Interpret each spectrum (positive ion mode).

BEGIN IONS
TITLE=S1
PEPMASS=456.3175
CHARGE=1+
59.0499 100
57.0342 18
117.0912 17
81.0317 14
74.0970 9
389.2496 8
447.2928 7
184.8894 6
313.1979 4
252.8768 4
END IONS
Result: Low-mass fragments fit 117.0912 C6H13O2+, 74.0970 C4H12N+. Eluted at 606 s.

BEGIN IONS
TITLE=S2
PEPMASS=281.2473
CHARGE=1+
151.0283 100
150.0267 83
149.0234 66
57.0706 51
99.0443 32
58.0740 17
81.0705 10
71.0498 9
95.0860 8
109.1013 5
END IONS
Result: Best ion formula, uncertain: C18H33O2+. The call may need more than this one scan. Much of the strong signal is not assigned to this ion. Eluted at 613 s.

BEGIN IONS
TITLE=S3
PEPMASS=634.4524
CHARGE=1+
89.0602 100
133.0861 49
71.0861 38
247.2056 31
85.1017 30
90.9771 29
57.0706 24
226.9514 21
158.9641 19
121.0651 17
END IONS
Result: [M+NH4]+ of C33H60O10; best candidate, uncertain: Nonoxynol-9, CCCCCCCCCc1ccc(OCCOCCOCCOCCOCCOCCOCCOCCOCCO)cc1. Estimated probability 0.52. Eluted at 617 s.
Possible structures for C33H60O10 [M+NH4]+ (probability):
- Nonoxynol-9, CCCCCCCCCc1ccc(OCCOCCOCCOCCOCCOCCOCCOCCOCCO)cc1 (0.52)
- CCCCCCC(C)(C)c1ccc(OCCOCCOCCOCCOCCOCCOCCOCCOCCO)cc1 (0.08)
- CCC(C)CC(C)(CC)c1ccc(OCCOCCOCCOCCOCCOCCOCCOCCOCCO)cc1 (0.06)
- CCC(C)CCC(CC)c1ccc(OCCOCCOCCOCCOCCOCCOCCOCCOCCO)cc1 (0.06)
- something else (0.28)
Fragment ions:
- 247.2056 C17H27O+
- 133.0861 C6H13O3+
- 121.0651 C8H9O+
- 89.0602 C4H9O2+
- 85.1017 C6H13+
- 71.0861 C5H11+
- 57.0706 C4H9+

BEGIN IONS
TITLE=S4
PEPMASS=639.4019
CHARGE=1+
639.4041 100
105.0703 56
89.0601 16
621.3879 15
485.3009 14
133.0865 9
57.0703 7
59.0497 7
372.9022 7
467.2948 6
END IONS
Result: Low-mass fragments fit 133.0865 C6H13O3+, 105.0703 C8H9+, 89.0601 C4H9O2+, 59.0497 C3H7O+, 57.0703 C4H9+. Possible markers: 133.0865 (polyethylene glycol unit), 89.0601 (polyethylene glycol unit). Eluted at 619 s.

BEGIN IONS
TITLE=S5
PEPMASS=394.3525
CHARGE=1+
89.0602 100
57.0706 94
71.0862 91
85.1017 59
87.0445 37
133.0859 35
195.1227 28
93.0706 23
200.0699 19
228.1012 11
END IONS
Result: Tentatively 2-[2-[2-(2-tridecoxyethoxy)ethoxy]ethoxy]ethanol, CCCCCCCCCCCCCOCCOCCOCCOCCO or a related isomer (C21H44O5, [M+NH4]+). Estimated probability 0.51. Eluted at 628 s.
Possible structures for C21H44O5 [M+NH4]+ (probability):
- 2-[2-[2-(2-tridecoxyethoxy)ethoxy]ethoxy]ethanol, CCCCCCCCCCCCCOCCOCCOCCOCCO (0.51)
- something else (0.49)
Fragment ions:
- 195.1227 C8H19O5+
- 93.0706 C7H9+
- 87.0445 C4H7O2+
- 85.1017 C6H13+
- 71.0862 C5H11+
- 57.0706 C4H9+

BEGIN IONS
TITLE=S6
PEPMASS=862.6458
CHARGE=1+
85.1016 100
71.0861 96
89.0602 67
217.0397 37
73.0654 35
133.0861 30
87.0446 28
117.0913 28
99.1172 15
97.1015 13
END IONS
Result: Ion C43H92NO15+, likely [M+NH4]+ of C43H88O15; structure open. Estimated probability 0.75. Eluted at 629 s.
Possible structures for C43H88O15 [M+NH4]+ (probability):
- CCCCCCCCCCCCOCC(C)OCC(C)OCC(C)OCCOCCOCCOCCOCCOCCOCCOCCOCCOCCOCCO (in silico) (0.15)
- something else (0.85)
Fragment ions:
- 133.0861 C6H13O3+
- 117.0913 C6H13O2+
- 99.1172 C7H15+
- 97.1015 C7H13+
- 89.0602 C4H9O2+
- 87.0446 C4H7O2+
- 85.1016 C6H13+
- 73.0654 C4H9O+
- 71.0861 C5H11+

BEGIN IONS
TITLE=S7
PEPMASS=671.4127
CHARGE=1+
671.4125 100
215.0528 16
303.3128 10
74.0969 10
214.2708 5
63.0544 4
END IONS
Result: Best ion formula, uncertain: C37H60NaO9+. Eluted at 641 s.

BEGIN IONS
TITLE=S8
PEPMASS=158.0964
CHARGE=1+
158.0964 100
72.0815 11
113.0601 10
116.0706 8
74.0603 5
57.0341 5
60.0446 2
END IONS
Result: Unknown. Eluted at 890 s.

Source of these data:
Source given for the study: environmental samples
Acquired on: Q Exactive HF
Preparation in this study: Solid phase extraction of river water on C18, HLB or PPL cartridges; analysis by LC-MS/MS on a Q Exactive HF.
Sample: extract: C18 solid phase extraction; material: river water dissolved organic matter
Data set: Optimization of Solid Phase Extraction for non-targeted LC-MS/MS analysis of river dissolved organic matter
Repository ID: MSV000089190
